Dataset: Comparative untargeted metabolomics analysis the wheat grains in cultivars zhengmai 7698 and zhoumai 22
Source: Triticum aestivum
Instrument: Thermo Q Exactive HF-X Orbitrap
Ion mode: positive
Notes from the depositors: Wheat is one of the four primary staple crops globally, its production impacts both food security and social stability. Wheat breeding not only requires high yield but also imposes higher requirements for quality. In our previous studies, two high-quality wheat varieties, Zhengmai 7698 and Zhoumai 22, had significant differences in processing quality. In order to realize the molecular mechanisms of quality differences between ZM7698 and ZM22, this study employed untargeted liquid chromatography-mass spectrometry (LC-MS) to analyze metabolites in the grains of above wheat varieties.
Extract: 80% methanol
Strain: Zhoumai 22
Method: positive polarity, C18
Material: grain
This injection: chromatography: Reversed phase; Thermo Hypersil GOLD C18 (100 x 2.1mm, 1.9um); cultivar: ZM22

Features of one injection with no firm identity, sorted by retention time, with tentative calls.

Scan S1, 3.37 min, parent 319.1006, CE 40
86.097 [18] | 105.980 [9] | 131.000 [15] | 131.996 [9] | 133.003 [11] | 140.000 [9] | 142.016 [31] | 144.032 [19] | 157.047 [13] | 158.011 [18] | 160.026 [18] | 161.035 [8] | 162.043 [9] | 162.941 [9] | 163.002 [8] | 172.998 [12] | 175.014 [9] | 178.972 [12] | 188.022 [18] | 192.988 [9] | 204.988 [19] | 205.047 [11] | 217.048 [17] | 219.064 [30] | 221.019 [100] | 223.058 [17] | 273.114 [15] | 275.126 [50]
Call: Low-mass fragments fit 86.097 C5H12N+. The spectrum may be mixed.

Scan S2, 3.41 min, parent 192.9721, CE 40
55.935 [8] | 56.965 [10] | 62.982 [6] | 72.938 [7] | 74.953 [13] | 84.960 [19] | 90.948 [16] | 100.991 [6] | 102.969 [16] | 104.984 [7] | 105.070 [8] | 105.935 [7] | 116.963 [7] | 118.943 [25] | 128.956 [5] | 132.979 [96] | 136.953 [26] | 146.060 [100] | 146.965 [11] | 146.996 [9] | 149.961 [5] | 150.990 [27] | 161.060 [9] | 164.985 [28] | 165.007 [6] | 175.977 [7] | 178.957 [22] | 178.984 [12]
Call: Reads as inorganic or metal-containing ion. The spectrum may be mixed.

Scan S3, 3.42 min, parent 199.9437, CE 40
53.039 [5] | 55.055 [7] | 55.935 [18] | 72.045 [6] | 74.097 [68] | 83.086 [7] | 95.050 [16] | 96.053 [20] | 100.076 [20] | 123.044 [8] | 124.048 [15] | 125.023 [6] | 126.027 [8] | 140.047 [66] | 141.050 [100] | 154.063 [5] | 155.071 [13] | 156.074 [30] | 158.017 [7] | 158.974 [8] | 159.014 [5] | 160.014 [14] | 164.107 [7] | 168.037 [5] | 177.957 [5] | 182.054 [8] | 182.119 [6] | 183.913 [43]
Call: Not annotated. The spectrum may be mixed.

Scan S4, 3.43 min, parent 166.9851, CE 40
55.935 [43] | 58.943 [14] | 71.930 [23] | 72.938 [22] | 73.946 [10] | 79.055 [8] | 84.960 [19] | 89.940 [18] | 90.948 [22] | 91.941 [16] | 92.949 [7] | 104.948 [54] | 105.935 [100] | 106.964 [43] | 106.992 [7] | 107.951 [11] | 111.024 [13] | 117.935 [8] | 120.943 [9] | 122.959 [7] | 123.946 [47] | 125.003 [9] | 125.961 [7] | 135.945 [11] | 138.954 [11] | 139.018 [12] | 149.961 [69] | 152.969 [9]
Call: Reads as inorganic or metal-containing ion. The spectrum may be mixed.

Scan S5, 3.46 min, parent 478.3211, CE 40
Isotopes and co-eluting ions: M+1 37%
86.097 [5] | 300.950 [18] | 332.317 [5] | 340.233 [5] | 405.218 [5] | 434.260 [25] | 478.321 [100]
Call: Likely formula C33H39N3 ([M+H]+, ion C33H40N3+).

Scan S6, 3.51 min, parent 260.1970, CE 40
55.935 [26] | 59.032 [10] | 61.917 [5] | 72.938 [26] | 84.081 [59] "C5H10N+" | 86.097 [23] "C5H12N+" | 90.948 [9] | 98.097 [100] "C6H12N+" | 114.091 [14] "C6H12NO+" | 129.102 [8] "C6H13N2O+" | 130.050 [11] "C5H8NO3+" | 147.076 [17] "C5H11N2O3+" | 168.925 [5] | 183.912 [35] | 190.873 [8] | 201.923 [14] | 208.884 [21] | 213.922 [11] | 216.881 [14] | 216.914 [6] | 220.884 [15] | 227.939 [18] | 241.954 [5] | 245.947 [6] | 246.233 [12] | 246.907 [5] | 248.878 [12] | 260.195 [25] "precursor"
Call: Ion formula probably C12H26N3O3+. The spectrum may be mixed.

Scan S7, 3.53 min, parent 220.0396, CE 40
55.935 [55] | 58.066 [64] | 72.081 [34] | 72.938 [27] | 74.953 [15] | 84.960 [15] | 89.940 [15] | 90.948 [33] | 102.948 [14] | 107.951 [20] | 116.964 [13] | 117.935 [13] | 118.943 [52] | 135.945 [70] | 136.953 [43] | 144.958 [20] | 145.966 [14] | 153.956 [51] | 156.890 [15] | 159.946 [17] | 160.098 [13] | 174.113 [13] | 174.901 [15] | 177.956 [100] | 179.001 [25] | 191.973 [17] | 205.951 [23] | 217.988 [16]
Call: Reads as inorganic or metal-containing ion. The spectrum may be mixed.

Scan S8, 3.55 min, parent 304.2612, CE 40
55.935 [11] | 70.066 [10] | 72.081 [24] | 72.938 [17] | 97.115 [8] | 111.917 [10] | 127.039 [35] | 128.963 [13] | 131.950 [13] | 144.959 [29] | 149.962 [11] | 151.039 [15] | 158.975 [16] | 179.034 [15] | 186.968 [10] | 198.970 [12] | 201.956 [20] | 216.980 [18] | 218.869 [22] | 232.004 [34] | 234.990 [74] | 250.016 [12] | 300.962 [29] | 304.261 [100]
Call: Composition C18H35NNaO+; not identified further. Another ion of the same compound would help confirm this. Much of the strong signal is not assigned to this ion. The spectrum may be mixed.
